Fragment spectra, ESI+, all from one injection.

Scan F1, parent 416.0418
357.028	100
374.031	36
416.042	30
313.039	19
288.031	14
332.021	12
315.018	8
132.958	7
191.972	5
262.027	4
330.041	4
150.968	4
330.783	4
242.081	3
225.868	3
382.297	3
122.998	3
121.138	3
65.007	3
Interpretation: Losses from the precursor: C2H2O to 374.031. Candidate ion formulas, none certain: C16H16Cl2N3O6+ (score 0.27, explains 72%). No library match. Elutes at 5.8 min.

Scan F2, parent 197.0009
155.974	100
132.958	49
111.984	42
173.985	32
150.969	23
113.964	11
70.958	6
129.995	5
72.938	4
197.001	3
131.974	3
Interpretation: Reads as inorganic or metal-containing ion. Elutes at 5.8 min.

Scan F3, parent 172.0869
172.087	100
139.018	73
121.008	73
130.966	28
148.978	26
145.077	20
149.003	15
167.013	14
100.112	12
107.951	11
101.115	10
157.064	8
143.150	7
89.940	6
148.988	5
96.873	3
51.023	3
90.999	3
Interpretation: Composition C10H10N3+; not identified further. May be an in-source fragment. Much of the strong signal is not assigned to this ion. Elutes at 5.8 min.

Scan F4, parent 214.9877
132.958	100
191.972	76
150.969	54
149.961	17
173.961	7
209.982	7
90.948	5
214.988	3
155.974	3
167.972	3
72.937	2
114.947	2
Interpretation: Reads as inorganic or metal-containing ion. Elutes at 5.9 min.

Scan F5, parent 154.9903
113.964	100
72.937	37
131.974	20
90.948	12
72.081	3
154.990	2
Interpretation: Reads as inorganic or metal-containing ion. Elutes at 5.9 min.

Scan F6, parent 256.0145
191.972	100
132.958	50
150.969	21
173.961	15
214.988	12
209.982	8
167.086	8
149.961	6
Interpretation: Reads as inorganic or metal-containing ion. Elutes at 6.3 min.

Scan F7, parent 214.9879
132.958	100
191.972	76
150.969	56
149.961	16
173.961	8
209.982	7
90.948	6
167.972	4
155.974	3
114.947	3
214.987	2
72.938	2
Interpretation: Reads as inorganic or metal-containing ion. Elutes at 6.4 min.

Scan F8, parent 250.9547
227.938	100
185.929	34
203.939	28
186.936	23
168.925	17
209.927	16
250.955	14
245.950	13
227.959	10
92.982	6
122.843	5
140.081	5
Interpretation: Reads as inorganic or metal-containing ion. Elutes at 6.4 min.

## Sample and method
Organism or sample type: Eubacterium ramulus
Acquired on: Q Exactive
Time: 120 h
Setting: anaerobic
Material: bacterial culture
Medium: PBS 1x enriched with chemical compounds
Method: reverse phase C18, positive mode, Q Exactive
Extract: methanol-water 1:1
Study: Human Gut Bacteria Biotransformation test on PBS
